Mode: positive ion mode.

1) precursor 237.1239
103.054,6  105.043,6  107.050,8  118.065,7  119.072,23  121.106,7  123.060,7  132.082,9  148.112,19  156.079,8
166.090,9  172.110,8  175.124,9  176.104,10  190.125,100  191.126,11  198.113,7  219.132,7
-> Composition C12H17N2O3+; not identified further. A better scan would help confirm this. Observed at 82 s.

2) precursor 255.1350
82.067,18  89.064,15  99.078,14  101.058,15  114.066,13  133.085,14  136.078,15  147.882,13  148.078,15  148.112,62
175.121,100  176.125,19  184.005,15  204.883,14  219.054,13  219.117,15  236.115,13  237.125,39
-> Best ion formula, uncertain: C12H19N2O4+. A better scan would help confirm this. Observed at 73 s.

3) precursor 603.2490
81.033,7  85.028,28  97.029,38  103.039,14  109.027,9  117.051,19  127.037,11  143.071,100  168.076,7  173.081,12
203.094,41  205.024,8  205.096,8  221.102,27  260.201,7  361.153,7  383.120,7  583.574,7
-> Best ion formula, uncertain: C24H43O17+. This ion alone may not settle the call. Estimated probability 0.53. Observed at 73 s.
Peak assignments: 221.102: C9H17O6+; 173.081: C8H13O4+; 143.071: C7H11O3+; 109.027: C6H5O2+; 103.039: C4H7O3+; 97.029: C5H5O2+; 85.028: C4H5O2+; 81.033: C5H5O+

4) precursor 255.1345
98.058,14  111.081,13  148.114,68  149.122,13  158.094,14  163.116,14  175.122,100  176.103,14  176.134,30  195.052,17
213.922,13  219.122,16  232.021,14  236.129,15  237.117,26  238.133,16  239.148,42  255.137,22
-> Best ion formula, uncertain: C12H19N2O4+. A better scan would help confirm this. Observed at 76 s.

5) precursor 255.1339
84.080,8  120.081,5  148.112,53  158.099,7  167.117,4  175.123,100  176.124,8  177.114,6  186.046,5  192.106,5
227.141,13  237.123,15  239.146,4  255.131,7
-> Tentatively pyrraline, NC(CCCCn1c(C=O)ccc1CO)C(=O)O or a related isomer (C12H18N2O4, [M+H]+). Likely class: Carboxylic acids and derivatives. Estimated probability 0.56. Observed at 86 s.
Possible structures for C12H18N2O4 [M+H]+ (probability): pyrraline, NC(CCCCn1c(C=O)ccc1CO)C(=O)O: 0.43; other: 0.57
Peak assignments: 255.131: C12H19N2O4+ precursor; 237.123: C12H17N2O3+; 175.123: C11H15N2+; 167.117: C9H15N2O+; 148.112: C10H14N+; 120.081: C8H10N+; 84.080: C5H10N+

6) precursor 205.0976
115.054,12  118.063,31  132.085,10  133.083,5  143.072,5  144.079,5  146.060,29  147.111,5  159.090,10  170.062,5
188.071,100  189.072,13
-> Likely Tryptophan, NC(Cc1c[nH]c2ccccc12)C(=O)O (C11H12N2O2, [M+H]+). Likely class: Indoles and derivatives. A better scan would help confirm this. Estimated probability 0.84. Observed at 77 s.
Possible structures for C11H12N2O2 [M+H]+ (probability): Tryptophan, NC(Cc1c[nH]c2ccccc12)C(=O)O: 0.84; other: 0.16
Peak assignments: 188.071: C11H10NO2+; 159.090: C10H11N2+ tryptophan immonium; 146.060: C9H8NO+; 115.054: C9H7+

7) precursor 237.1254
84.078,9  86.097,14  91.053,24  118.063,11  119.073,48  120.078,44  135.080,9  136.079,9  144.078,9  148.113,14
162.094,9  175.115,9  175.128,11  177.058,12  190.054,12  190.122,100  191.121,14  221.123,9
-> Small ions: 135.080 C9H11O+, 86.097 C5H12N+. No confident formula. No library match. Observed at 80 s.

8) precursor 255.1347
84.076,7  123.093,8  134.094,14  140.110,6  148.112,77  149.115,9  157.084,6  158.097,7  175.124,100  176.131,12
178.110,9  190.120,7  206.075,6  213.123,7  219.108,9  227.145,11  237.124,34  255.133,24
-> Best ion formula, uncertain: C12H19N2O4+. A better scan would help confirm this. Estimated probability 0.83. Observed at 84 s.
Peak assignments: 255.133: C12H19N2O4+ precursor; 237.124: C12H17N2O3+; 213.123: C10H17N2O3+; 176.131: C11H16N2+•; 148.112: C10H14N+

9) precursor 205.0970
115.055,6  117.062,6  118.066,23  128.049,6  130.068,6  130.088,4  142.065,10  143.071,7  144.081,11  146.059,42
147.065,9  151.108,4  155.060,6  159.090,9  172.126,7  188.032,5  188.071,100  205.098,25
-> Likely Tryptophan, NC(Cc1c[nH]c2ccccc12)C(=O)O (C11H12N2O2, [M+H]+). Likely class: Indoles and derivatives. A better scan would help confirm this. Estimated probability 0.84. Observed at 82 s.
Possible structures for C11H12N2O2 [M+H]+ (probability): Tryptophan, NC(Cc1c[nH]c2ccccc12)C(=O)O: 0.84; other: 0.16
Peak assignments: 205.098: C11H13N2O2+ precursor; 188.071: C11H10NO2+; 155.060: C10H7N2+; 146.059: C9H8NO+; 144.081: C10H10N+; 142.065: C10H8N+; 128.049: C9H6N+; 118.066: C8H8N+ (piece *c1c[nH]c2ccccc12); 115.055: C9H7+

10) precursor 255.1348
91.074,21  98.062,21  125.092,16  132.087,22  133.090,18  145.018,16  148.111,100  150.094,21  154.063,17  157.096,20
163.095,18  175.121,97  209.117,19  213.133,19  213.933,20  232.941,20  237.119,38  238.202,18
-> Composition C12H19N2O4+; not identified further. A better scan would help confirm this. Much of the strong signal is not assigned to this ion. Observed at 72 s.

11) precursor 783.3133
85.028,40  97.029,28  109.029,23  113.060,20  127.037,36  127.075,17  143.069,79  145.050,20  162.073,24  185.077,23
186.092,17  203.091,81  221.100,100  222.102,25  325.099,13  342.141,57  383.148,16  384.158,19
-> Small ions: 127.075 C7H11O2+, 97.029 C5H5O2+, 85.028 C4H5O2+. No confident formula. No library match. Observed at 85 s.

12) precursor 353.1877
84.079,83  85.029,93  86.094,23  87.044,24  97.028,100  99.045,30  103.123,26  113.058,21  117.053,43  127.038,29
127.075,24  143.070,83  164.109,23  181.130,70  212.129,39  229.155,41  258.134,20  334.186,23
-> Small ions: 143.070 C7H11O3+, 103.123 C5H15N2+, 97.028 C5H5O2+, 87.044 C4H7O2+, 85.029 C4H5O2+. No confident formula. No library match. Observed at 80 s.

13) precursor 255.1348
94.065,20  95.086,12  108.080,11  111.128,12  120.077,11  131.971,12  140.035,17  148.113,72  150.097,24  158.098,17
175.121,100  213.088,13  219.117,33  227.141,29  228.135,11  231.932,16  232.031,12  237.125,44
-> Best ion formula, uncertain: C12H19N2O4+. A better scan would help confirm this. Observed at 82 s.

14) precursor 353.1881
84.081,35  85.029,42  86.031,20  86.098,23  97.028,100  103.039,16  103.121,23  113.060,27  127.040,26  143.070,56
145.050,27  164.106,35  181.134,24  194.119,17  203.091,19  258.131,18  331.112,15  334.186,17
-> Small ions: 143.070 C7H11O3+, 113.060 C6H9O2+, 103.039 C4H7O3+, 97.028 C5H5O2+, 85.029 C4H5O2+. No confident formula. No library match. Observed at 78 s.

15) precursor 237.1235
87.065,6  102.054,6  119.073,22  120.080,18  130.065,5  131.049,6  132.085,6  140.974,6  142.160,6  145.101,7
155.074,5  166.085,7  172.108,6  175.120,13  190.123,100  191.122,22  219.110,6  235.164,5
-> Composition C12H17N2O3+; not identified further. Observed at 83 s.

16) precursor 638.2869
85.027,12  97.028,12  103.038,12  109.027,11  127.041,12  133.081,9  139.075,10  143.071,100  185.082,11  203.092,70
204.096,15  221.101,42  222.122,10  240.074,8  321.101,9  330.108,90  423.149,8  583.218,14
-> Small ions: 139.075 C8H11O2+, 97.028 C5H5O2+. No confident formula. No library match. Observed at 79 s.

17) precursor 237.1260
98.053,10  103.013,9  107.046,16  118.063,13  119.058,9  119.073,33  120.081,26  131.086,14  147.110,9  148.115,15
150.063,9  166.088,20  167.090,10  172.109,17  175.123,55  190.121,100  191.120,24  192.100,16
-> Precursor loses CH2O2 to 191.120. No confident formula. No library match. Observed at 85 s.

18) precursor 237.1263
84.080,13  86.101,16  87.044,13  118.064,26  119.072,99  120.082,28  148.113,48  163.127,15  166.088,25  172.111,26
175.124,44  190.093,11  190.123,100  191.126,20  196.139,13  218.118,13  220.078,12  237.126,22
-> Small ions: 87.044 C4H7O2+, 84.080 C5H10N+. No confident formula. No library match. Observed at 85 s.

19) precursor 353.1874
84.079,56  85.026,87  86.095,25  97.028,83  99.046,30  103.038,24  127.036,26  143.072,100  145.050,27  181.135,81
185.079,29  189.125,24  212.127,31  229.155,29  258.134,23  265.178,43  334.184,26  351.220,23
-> Small ions: 145.050 C7H5N4+, 97.028 C5H5O2+. No confident formula. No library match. Observed at 79 s.

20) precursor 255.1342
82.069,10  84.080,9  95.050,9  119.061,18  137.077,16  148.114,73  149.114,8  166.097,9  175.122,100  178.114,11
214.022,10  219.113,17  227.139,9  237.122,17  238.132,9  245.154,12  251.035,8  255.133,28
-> [M+H]+ of C12H18N2O4; best candidate, uncertain: pyrraline, NC(CCCCn1c(C=O)ccc1CO)C(=O)O. Likely class: Carboxylic acids and derivatives. Estimated probability 0.55. Observed at 83 s.
Possible structures for C12H18N2O4 [M+H]+ (probability): pyrraline, NC(CCCCn1c(C=O)ccc1CO)C(=O)O: 0.55; other: 0.45
Peak assignments: 255.133: C12H19N2O4+ precursor; 237.122: C12H17N2O3+; 227.139: C11H19N2O3+; 219.113: C12H15N2O2+; 175.122: C11H15N2+; 119.061: C7H7N2+; 84.080: C5H10N+

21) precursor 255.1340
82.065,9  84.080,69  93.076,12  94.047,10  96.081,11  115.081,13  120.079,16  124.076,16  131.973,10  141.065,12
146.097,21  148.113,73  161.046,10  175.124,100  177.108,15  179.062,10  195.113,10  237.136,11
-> Best ion formula, uncertain: C12H19N2O4+. Observed at 77 s.

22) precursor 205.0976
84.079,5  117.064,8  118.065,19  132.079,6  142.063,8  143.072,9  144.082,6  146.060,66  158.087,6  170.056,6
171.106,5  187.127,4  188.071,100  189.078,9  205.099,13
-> Likely Tryptophan, NC(Cc1c[nH]c2ccccc12)C(=O)O (C11H12N2O2, [M+H]+). Likely class: Indoles and derivatives. A better scan would help confirm this. Estimated probability 0.84. Observed at 83 s.
Possible structures for C11H12N2O2 [M+H]+ (probability): Tryptophan, NC(Cc1c[nH]c2ccccc12)C(=O)O: 0.84; other: 0.16
Peak assignments: 205.099: C11H13N2O2+ precursor; 188.071: C11H10NO2+; 146.060: C9H8NO+; 118.065: C8H8N+ (piece *c1c[nH]c2ccccc12)

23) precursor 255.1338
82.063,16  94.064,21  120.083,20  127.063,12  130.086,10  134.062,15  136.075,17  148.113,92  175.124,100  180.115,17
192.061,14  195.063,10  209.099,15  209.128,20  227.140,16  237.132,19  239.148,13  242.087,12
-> Best ion formula, uncertain: C12H19N2O4+. A better scan would help confirm this. Observed at 78 s.

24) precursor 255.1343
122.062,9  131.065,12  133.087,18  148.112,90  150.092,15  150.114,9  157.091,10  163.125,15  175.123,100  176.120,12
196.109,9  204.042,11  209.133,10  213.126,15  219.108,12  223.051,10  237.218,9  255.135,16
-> Ion C12H19N2O4+, likely [M+H]+ of C12H18N2O4; structure open. Estimated probability 0.77. Observed at 81 s.
Possible structures for C12H18N2O4 [M+H]+ (probability): pyrraline, NC(CCCCn1c(C=O)ccc1CO)C(=O)O: 0.15; other: 0.85
Peak assignments: 255.135: C12H19N2O4+ precursor; 175.123: C11H15N2+; 150.092: C9H12NO+; 148.112: C10H14N+

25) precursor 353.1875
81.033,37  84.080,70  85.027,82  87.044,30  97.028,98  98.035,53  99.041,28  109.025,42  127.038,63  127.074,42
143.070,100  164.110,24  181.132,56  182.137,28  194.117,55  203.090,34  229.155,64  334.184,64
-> Small ions: 143.070 C7H11O3+, 98.035 C3H4N3O+, 97.028 C5H5O2+, 84.080 C5H10N+, 81.033 C5H5O+. No confident formula. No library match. Observed at 81 s.

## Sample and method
Source: Homo sapiens
MS platform: maXis
Sample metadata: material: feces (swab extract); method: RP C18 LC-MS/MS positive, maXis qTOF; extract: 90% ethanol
Dataset: AMG 500 antibiotics 09222016
Tags: Fecal, American Gut, antibiotic
